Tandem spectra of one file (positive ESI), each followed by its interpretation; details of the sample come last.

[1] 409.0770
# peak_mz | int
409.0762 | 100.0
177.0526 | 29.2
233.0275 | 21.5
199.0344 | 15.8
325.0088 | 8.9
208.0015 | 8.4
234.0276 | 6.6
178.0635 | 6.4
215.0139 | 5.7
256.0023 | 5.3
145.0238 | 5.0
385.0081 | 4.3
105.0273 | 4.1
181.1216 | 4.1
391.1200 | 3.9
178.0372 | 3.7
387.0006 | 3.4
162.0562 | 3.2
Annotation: [M+Na]+ of C16H18O11, probably O-Feruloylgalactaric acid, COc1cc(C=CC(=O)OC(C(=O)O)C(O)C(O)C(O)C(=O)O)ccc1O. Likely class: Organooxygen compounds. (p = 0.77). tR 1.5 min.
Chance of each structure for C16H18O11 [M+Na]+: O-Feruloylgalactaric acid, COc1cc(C=CC(=O)OC(C(=O)O)C(O)C(O)C(O)C(=O)O)ccc1O, p=77% | not listed, p=23%

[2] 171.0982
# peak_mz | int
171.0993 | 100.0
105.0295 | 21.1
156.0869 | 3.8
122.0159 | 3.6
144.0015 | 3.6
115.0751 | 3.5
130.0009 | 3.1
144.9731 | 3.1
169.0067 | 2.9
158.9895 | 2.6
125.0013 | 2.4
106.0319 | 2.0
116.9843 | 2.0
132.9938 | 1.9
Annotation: Best ion formula, uncertain: C7H16NaO3+. This ion alone may not settle the call. tR 1.6 min.

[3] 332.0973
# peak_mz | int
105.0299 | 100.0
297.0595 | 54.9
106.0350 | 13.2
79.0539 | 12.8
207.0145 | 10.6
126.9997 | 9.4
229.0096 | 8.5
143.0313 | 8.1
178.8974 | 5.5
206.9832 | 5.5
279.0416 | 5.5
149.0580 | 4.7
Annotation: Ion formula C13H18NO9+; adduct and structure open. This scan alone may not settle the call. Some main peaks are unassigned, so the spectrum may be mixed. tR 1.1 min.

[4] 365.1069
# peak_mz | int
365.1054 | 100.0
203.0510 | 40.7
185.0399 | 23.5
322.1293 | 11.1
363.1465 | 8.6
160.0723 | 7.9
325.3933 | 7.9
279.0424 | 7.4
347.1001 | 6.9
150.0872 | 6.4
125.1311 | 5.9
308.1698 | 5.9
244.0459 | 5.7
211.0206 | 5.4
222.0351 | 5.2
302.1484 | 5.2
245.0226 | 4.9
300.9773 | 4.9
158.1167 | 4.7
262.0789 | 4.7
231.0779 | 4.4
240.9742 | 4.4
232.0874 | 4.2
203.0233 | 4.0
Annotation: Ion formula C12H22NaO11+; adduct and structure open. This scan alone may not settle the call. tR 0.3 min.

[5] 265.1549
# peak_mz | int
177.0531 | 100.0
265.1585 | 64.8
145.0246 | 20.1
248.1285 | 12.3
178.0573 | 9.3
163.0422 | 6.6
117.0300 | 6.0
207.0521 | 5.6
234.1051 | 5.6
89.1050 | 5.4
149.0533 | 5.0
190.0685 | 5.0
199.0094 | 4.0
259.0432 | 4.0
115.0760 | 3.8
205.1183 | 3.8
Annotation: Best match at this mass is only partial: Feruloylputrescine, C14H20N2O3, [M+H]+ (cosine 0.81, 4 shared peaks). Formula candidates: C14H21N2O3+, score 0.89. If right, neutral C14H20N2O3, [M+H]+. Losses from the precursor: NH3 to 248.1285. tR 1.5 min.

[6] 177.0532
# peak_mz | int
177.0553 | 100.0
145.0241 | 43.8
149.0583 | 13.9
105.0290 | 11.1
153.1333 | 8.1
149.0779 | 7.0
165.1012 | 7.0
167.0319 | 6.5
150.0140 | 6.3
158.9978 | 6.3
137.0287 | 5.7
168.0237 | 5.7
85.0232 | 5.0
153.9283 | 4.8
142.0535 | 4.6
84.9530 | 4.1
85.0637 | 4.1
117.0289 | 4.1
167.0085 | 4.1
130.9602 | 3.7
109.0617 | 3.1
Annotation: Ion formula C10H9O3+; adduct and structure open. This scan alone may not settle the call. tR 1.3 min.

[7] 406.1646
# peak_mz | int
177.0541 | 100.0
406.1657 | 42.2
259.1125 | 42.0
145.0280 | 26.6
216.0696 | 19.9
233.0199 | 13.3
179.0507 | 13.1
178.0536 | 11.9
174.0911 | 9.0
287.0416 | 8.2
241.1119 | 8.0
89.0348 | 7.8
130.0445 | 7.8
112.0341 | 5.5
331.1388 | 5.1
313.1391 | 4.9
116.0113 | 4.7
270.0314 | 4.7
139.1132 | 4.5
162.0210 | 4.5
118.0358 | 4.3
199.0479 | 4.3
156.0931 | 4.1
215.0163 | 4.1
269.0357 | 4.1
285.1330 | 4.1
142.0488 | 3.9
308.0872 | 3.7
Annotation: Best ion formula, uncertain: C24H24NO5+. This scan alone may not settle the call. (p = 0.80). tR 1.7 min.

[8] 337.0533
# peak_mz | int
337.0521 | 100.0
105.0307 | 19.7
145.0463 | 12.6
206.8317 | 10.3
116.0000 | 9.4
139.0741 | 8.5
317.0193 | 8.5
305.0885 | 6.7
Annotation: Ion formula C13H14NaO9+; adduct and structure open. This ion alone may not settle the call. tR 1.2 min.

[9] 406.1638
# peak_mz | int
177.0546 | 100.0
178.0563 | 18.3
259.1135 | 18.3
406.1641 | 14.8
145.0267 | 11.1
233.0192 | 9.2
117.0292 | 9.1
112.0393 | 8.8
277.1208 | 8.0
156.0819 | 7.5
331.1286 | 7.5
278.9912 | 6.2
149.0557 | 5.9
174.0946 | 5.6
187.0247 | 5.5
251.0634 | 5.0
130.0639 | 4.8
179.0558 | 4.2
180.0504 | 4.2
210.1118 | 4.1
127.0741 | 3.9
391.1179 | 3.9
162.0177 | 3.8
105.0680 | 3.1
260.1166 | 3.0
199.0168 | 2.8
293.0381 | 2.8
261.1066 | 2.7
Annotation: Best ion formula, uncertain: C24H24NO5+. This scan alone may not settle the call. (p = 0.80). tR 1.7 min.

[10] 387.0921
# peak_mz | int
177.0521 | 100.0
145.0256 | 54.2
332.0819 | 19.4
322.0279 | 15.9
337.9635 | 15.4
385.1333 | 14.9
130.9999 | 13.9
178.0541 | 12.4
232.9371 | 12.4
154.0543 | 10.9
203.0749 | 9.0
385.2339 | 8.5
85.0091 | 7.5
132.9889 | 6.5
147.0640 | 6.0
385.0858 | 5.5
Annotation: Ion formula C16H19O11+; adduct and structure open. This scan alone may not settle the call. Some main peaks are unassigned, so the spectrum may be mixed. tR 1.3 min.

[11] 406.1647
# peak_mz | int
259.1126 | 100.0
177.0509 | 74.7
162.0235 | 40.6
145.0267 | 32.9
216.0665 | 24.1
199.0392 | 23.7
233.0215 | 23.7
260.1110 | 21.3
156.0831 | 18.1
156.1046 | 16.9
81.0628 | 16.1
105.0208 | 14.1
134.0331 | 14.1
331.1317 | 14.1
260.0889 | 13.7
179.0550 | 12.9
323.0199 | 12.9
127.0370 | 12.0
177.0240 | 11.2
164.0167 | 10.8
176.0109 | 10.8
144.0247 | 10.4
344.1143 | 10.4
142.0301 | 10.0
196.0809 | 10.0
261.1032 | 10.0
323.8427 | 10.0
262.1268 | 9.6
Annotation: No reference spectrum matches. Formula: undetermined. Losses from the precursor: C2H5NO2 to 331.1317. tR 1.6 min.

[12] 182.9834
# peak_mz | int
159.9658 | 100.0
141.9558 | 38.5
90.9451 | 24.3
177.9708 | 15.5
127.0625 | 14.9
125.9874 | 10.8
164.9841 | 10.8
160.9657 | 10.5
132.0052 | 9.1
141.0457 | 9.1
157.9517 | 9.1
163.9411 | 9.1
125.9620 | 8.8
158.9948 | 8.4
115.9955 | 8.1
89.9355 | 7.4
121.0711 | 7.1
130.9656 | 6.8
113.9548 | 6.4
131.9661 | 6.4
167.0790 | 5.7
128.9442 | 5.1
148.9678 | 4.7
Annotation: Reads as inorganic or metal-containing ion. This scan alone may not settle the call. (p = 0.78). tR 0.9 min.

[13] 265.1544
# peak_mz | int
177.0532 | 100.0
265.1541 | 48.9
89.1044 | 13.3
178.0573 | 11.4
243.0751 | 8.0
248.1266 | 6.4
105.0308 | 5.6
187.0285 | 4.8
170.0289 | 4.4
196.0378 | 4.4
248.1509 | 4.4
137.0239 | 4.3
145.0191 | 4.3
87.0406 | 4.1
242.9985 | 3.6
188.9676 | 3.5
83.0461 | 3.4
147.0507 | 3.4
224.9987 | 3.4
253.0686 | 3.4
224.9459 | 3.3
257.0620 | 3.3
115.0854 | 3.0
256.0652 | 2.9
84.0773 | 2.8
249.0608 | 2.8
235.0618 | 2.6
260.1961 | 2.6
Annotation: Tentatively Feruloylputrescine, COc1cc(C=CC(=O)NCCCCN)ccc1O (C14H20N2O3, [M+H]+). (p = 0.60). tR 1.3 min.
Chance of each structure for C14H20N2O3 [M+H]+: Feruloylputrescine, COc1cc(C=CC(=O)NCCCCN)ccc1O, p=60% | COc1ccc(C=CC(=O)NCCCCN)cc1O, p=12% | not listed, p=28%

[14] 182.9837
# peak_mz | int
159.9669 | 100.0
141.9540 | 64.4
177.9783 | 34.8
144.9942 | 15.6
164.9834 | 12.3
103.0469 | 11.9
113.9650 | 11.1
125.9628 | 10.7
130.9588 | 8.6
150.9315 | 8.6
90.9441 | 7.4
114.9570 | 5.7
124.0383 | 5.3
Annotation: Reads as inorganic or metal-containing ion. (p = 0.80). tR 0.4 min.

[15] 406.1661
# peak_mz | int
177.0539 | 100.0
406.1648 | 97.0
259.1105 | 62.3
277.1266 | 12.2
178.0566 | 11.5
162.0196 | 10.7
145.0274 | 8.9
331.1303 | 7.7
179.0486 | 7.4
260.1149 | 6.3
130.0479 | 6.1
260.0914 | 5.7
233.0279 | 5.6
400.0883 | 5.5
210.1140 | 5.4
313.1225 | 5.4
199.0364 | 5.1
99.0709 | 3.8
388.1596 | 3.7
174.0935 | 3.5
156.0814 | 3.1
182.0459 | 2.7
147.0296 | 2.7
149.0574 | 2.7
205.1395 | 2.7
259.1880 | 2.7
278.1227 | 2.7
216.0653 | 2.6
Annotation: Best ion formula, uncertain: C24H24NO5+. This scan alone may not settle the call. (p = 0.80). tR 1.7 min.

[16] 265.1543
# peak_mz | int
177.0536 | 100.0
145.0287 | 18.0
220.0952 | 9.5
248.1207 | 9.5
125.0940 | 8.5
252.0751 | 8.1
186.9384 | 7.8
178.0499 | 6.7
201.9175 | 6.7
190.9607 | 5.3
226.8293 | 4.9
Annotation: Peaks explained: 220.0952 C12H14NO3+, 177.0536 C10H9O3+, 145.0287 C9H5O2+. Tentatively Feruloylputrescine, COc1cc(C=CC(=O)NCCCCN)ccc1O (C14H20N2O3, [M+H]+). (p = 0.54). tR 1.3 min.
Chance of each structure for C14H20N2O3 [M+H]+: Feruloylputrescine, COc1cc(C=CC(=O)NCCCCN)ccc1O, p=54% | not listed, p=46%

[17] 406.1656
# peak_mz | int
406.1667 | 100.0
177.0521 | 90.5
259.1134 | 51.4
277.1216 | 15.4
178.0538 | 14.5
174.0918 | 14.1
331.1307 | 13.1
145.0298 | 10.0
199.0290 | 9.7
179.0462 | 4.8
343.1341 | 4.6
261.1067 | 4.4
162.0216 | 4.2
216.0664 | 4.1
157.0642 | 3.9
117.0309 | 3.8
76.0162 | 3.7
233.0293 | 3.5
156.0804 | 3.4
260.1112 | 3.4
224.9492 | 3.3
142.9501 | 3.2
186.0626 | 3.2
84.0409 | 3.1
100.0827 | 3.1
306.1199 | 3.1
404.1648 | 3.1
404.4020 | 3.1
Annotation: Best ion formula, uncertain: C24H24NO5+. This scan alone may not settle the call. tR 1.6 min.

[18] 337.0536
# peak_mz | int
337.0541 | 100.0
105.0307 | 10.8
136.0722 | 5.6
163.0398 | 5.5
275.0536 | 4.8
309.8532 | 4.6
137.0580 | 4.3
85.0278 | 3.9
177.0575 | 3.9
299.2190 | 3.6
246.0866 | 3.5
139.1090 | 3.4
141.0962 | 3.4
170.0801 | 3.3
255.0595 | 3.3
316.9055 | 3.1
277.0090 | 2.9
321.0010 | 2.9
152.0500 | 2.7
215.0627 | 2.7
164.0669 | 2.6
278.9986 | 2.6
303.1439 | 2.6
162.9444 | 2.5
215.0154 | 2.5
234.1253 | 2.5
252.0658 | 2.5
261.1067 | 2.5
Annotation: Ion formula C13H14NaO9+; adduct and structure open. This ion alone may not settle the call. tR 1.4 min.

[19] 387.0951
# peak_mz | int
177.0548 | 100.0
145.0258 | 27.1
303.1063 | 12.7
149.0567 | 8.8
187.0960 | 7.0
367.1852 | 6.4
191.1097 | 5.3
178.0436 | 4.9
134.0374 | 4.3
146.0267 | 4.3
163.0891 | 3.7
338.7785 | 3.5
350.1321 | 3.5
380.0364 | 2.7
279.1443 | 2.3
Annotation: Ion C16H19O11+, likely [M+H]+ of C16H18O11; structure open. This scan alone may not settle the call. (p = 0.92). tR 1.7 min.
Chance of each structure for C16H18O11 [M+H]+: O-Feruloylgalactaric acid, COc1cc(C=CC(=O)OC(C(=O)O)C(O)C(O)C(O)C(=O)O)ccc1O, p=26% | not listed, p=74%

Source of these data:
Sample origin: Citrus sinensis
Mass spectrometer: maXis 4G
Material: leaf
Extract: ethanol (100%)
Title: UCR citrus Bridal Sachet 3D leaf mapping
